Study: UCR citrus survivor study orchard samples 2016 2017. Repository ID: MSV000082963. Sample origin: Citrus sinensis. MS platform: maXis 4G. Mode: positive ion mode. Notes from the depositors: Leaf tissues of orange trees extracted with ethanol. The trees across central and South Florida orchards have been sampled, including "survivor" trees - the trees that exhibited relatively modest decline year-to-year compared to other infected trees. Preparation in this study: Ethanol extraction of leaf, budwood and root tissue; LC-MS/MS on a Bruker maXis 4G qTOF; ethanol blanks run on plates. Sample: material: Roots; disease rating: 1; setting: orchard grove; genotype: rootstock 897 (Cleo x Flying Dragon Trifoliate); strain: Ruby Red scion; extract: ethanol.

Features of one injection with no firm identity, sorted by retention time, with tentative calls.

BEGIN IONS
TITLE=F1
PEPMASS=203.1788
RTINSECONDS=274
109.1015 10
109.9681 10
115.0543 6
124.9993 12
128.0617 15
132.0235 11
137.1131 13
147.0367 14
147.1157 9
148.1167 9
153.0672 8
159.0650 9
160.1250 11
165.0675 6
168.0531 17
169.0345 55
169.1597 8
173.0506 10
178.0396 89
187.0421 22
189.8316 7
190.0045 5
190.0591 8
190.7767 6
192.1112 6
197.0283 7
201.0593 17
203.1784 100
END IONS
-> Best ion formula, uncertain: C15H23+. This scan alone may not settle the call. Much of the strong signal is not assigned to this ion.

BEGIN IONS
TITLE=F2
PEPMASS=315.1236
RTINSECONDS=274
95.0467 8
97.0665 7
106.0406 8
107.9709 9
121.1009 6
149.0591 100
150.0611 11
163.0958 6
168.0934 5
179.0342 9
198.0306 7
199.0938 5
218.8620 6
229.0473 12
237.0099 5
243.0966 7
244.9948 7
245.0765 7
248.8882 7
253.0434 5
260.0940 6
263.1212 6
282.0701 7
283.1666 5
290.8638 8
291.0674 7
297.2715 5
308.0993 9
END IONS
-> [M+H]+ of C18H18O5, probably Diethylene glycol dibenzoate, O=C(OCCOCCOC(=O)c1ccccc1)c1ccccc1. This scan alone may not settle the call.
Annotated peaks: 121.1009 = C9H13+ | 149.0591 = C9H9O2+ (*CCOC(=O)c1ccccc1) | 179.0342 = C9H7O4+
Structure candidates for C18H18O5 [M+H]+, most likely first: Diethylene glycol dibenzoate, O=C(OCCOCCOC(=O)c1ccccc1)c1ccccc1: 80% | not listed: 20%

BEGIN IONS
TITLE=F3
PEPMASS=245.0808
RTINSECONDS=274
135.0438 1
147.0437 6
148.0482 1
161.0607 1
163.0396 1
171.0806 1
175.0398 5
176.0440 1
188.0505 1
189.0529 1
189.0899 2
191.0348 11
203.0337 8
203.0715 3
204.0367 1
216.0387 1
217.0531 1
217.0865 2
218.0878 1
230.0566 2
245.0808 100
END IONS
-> Likely formula C14H12O4 ([M+H]+, ion C14H13O4+). Likely class: Coumarins and derivatives. This scan alone may not settle the call.
Annotated peaks: 135.0438 = C8H7O2+ | 147.0437 = C9H7O2+ (loss of C5H6O2) | 163.0396 = C9H7O3+ (loss of C5H6O) | 171.0806 = C12H11O+ (loss of C2H2O3) | 189.0899 = C12H13O2+ (loss of C2O2) | 203.0337 = C11H7O4+ (loss of C3H6) | 217.0865 = C13H13O3+ (loss of CO) | 230.0566 = C13H10O4+• | 245.0808 = C14H13O4+ precursor

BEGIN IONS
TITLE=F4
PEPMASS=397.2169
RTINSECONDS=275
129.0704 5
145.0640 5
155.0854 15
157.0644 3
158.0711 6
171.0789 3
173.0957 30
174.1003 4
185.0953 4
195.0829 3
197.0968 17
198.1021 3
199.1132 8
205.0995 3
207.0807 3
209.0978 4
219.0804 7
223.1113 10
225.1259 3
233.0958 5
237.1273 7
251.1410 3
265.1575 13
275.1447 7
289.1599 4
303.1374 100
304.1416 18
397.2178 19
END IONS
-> Low-mass fragments fit 158.0711 C9H8N3+, 155.0854 C12H11+. Formula: undetermined. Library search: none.

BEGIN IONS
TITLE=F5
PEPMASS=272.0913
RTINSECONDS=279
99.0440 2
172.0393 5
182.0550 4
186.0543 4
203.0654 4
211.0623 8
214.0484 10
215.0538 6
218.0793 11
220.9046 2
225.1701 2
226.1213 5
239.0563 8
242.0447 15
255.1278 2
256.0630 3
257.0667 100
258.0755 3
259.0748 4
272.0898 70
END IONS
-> Likely formula C15H13NO4 ([M+H]+, ion C15H14NO4+).

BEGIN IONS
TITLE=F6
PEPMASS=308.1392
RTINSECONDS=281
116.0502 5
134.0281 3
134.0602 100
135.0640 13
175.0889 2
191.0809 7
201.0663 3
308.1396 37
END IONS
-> Likely formula C18H17N3O2 ([M+H]+, ion C18H18N3O2+).
Annotated peaks: 116.0502 = C8H6N+ | 134.0602 = C8H8NO+ | 191.0809 = C10H11N2O2+ | 308.1396 = C18H18N3O2+ precursor
Structure candidates for C18H17N3O2 [M+H]+, most likely first: CNc1ccccc1C(=O)NCC(=O)c1c[nH]c2ccccc12 (in silico): 14% | Anitrazafen, COc1ccc(-c2nnc(C)nc2-c2ccc(OC)cc2)cc1: 6% | not listed: 80%

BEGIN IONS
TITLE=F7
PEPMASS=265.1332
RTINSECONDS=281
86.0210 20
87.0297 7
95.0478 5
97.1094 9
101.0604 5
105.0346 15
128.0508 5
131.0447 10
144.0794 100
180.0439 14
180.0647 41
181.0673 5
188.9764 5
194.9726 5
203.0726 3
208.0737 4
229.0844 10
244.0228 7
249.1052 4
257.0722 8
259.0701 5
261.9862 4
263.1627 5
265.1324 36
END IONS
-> Ion formula C17H17N2O+; adduct and structure open. This scan alone may not settle the call.

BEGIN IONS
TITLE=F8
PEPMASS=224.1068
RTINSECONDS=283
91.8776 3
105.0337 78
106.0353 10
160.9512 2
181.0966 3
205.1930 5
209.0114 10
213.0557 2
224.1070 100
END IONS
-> Ion formula C15H14NO+; adduct and structure open. This scan alone may not settle the call.
Annotated peaks: 105.0337 = C7H5O+ | 224.1070 = C15H14NO+ precursor

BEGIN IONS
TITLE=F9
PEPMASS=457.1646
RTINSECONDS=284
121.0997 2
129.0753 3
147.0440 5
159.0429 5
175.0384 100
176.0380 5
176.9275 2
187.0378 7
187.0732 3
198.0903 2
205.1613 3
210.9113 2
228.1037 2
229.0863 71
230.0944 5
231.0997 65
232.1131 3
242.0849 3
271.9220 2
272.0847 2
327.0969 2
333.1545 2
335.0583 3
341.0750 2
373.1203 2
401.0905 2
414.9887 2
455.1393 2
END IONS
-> Best ion formula, uncertain: C28H25O6+. Another ion of the same compound would help confirm this.
Annotated peaks: 147.0440 = C9H7O2+ | 159.0429 = C10H7O2+ | 175.0384 = C10H7O3+ | 187.0378 = C11H7O3+ | 229.0863 = C14H13O3+

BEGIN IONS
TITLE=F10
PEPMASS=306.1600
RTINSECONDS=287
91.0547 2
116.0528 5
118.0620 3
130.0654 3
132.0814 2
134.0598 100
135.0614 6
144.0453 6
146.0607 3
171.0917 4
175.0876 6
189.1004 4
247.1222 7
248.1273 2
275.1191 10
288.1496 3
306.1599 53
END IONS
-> Likely formula C19H19N3O ([M+H]+, ion C19H20N3O+). This scan alone may not settle the call.
Annotated peaks: 134.0598 = C8H8NO+ | 247.1222 = C17H15N2+ (loss of C2H5NO) | 306.1599 = C19H20N3O+ precursor
Structure candidates for C19H19N3O [M+H]+, most likely first: Goshuyuamide I, CNc1ccccc1C(=O)N1CCc2c([nH]c3ccccc23)C1: 26% | CN1c2ccccc2C(=O)N2CCC3c4ccccc4NC3C21: 6% | tris(4-aminophenyl)methanol, Nc1ccc(C(O)(c2ccc(N)cc2)c2ccc(N)cc2)cc1: 5% | not listed: 63%

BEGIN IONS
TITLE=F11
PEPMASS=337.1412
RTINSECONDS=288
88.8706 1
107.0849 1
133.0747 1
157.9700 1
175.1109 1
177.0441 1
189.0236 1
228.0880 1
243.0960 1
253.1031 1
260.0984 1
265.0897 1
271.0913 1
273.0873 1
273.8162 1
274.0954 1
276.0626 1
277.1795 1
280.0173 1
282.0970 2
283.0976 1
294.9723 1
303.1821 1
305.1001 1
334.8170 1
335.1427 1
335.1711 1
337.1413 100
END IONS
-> Ion formula C19H22NaO4+; adduct and structure open. Another ion of the same compound would help confirm this.

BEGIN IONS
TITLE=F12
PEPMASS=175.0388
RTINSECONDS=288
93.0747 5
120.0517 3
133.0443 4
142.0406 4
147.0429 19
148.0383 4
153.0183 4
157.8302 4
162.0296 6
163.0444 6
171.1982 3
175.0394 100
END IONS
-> Likely formula C10H6O3 ([M+H]+, ion C10H7O3+).

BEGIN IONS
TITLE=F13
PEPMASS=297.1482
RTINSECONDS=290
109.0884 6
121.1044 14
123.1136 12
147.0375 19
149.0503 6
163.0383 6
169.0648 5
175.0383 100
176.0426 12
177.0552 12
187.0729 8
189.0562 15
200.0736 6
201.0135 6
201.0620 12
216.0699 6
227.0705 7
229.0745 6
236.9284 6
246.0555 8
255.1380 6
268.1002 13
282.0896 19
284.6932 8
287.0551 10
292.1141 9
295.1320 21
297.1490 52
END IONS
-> Likely formula C19H20O3 ([M+H]+, ion C19H21O3+).

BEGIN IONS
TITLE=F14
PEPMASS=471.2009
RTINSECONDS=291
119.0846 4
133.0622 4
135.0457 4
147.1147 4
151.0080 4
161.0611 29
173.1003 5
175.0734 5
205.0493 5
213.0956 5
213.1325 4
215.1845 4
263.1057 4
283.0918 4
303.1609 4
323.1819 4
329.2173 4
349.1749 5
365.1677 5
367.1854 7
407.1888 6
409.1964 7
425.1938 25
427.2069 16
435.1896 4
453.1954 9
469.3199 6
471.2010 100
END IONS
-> Ion formula C26H31O8+; adduct and structure open.

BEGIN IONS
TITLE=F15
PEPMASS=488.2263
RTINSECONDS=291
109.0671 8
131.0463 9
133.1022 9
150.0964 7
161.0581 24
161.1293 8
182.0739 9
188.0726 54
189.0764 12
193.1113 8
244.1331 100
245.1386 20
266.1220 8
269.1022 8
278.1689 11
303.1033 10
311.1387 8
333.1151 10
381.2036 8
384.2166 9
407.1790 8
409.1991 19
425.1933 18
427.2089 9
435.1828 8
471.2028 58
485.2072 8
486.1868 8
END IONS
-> Best ion formula, uncertain: C26H34NO8+. This scan alone may not settle the call.

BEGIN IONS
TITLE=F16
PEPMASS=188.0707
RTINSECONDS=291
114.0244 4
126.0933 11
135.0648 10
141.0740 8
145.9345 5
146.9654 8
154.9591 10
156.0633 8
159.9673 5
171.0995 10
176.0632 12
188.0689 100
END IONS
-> Best ion formula, uncertain: C11H10NO2+. This scan alone may not settle the call.

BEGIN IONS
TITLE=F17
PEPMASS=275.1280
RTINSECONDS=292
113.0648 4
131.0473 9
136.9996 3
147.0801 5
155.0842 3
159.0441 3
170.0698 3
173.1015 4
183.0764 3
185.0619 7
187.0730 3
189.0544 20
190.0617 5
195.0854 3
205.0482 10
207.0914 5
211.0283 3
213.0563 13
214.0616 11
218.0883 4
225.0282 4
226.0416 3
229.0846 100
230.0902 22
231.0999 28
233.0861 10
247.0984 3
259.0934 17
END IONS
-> Best ion formula, uncertain: C16H19O4+.
Annotated peaks: 147.0801 = C10H11O+ | 189.0544 = C11H9O3+ (loss of C5H10O) | 214.0616 = C13H10O3+• | 229.0846 = C14H13O3+ (loss of C2H6O)

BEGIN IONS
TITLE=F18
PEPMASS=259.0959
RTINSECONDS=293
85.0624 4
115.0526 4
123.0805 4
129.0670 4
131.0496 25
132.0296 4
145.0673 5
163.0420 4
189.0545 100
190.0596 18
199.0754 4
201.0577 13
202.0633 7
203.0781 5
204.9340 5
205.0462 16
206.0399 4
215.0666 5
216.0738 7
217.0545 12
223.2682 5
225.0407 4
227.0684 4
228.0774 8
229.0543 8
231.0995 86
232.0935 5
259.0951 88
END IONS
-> Likely formula C15H14O4 ([M+H]+, ion C15H15O4+).

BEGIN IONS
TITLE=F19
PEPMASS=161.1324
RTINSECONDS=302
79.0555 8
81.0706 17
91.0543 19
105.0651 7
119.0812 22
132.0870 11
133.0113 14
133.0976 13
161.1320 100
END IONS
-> Ion formula C12H17+; adduct and structure open. This scan alone may not settle the call.
